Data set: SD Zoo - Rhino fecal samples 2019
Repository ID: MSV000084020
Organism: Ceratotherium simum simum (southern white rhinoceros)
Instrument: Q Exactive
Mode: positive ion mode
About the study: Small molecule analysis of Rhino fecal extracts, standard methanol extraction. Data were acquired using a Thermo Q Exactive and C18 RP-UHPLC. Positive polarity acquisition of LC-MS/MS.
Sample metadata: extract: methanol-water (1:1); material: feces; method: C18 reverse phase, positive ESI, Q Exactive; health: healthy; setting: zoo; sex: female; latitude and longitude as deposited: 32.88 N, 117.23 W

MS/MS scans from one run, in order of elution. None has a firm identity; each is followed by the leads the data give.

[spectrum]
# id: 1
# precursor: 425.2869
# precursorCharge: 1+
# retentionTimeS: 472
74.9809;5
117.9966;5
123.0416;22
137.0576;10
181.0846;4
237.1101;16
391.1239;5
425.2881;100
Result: Best ion formula, uncertain: C22H42NaO6+.
Peak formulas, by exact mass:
- 425.2881 = C22H42NaO6+ (precursor)
- 237.1101 = C11H18NaO4+ (C11H24O2 lost)
- 137.0576 = C6H10NaO2+
- 123.0416 = C5H8NaO2+

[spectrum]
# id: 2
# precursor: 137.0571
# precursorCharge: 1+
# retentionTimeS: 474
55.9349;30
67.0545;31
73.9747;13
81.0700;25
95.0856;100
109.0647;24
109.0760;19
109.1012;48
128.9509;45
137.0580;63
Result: Best ion formula, uncertain: C6H10NaO2+. Possibly formed in the source.

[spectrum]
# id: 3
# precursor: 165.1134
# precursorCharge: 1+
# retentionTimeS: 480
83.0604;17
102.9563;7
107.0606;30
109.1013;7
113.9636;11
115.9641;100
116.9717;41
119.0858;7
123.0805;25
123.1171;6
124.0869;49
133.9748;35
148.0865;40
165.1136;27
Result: Best ion formula, uncertain: C8H13N4+.

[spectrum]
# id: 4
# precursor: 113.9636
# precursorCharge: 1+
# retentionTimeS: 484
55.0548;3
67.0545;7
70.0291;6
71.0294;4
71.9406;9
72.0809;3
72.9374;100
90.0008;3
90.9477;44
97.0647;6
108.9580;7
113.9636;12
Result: Probably not a sample metabolite as such: iron adduct ion, FeC2H4NO+.

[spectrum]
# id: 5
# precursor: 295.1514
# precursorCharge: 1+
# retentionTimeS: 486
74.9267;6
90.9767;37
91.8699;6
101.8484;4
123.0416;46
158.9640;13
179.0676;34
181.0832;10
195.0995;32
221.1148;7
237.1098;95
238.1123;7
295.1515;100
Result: C14H24NaO5+; most likely C14H24O5 as [M+Na]+. No structure assigned.
Peak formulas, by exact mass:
- 295.1515 = C14H24NaO5+ (precursor)
- 237.1098 = C11H18NaO4+ (C3H6O lost)
- 221.1148 = C11H18NaO3+ (C3H6O2 lost)
- 195.0995 = C9H16NaO3+ (C5H8O2 lost)
- 181.0832 = C8H14NaO3+ (C6H10O2 lost)
- 179.0676 = C8H12NaO3+ (C6H12O2 lost)
- 123.0416 = C5H8NaO2+ (C9H16O3 lost)
Chance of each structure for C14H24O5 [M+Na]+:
- CC(CC1COC(C)(C)O1)C1OC(C)(C)OC1C=O, p=0.10
- CC=CC1OC(C)(C)OC1C(O)C1COC(C)(C)O1, p=0.05
- something else, p=0.85

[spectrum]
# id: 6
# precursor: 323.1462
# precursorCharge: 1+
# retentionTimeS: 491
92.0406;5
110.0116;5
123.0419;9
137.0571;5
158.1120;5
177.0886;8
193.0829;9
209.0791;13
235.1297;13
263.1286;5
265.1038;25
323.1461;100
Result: C15H24NaO6+; most likely C15H24O6 as [M+Na]+. No structure assigned.
Peak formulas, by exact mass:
- 323.1461 = C15H24NaO6+ (precursor)
- 265.1038 = C12H18NaO5+ (C3H6O lost)
- 263.1286 = C15H19O4+ (H5NaO2 lost)
- 235.1297 = C12H20NaO3+ (C3H4O3 lost)
- 209.0791 = C9H14NaO4+ (C6H10O2 lost)
- 193.0829 = C9H14NaO3+ (C6H10O3 lost)
- 177.0886 = C9H14NaO2+ (C6H10O4 lost)
- 137.0571 = C6H10NaO2+ (C9H14O4 lost)
- 123.0419 = C5H8NaO2+

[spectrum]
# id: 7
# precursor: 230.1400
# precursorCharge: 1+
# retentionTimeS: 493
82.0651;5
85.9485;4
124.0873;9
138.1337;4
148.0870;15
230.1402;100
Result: Best ion formula, uncertain: C12H16N5+.
Peak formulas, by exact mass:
- 230.1402 = C12H16N5+ (precursor)
- 148.0870 = C8H10N3+ (C4H6N2 lost)
- 124.0873 = C6H10N3+ (C6H6N2 lost)
- 82.0651 = C5H8N+ (C7H8N4 lost)

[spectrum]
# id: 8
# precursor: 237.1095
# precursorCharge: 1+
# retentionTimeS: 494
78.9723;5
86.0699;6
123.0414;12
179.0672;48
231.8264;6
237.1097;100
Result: Best ion formula, uncertain: C11H18NaO4+.
Peak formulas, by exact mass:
- 237.1097 = C11H18NaO4+ (precursor)
- 179.0672 = C8H12NaO3+ (C3H6O lost)
- 123.0414 = C5H8NaO2+ (C6H10O2 lost)
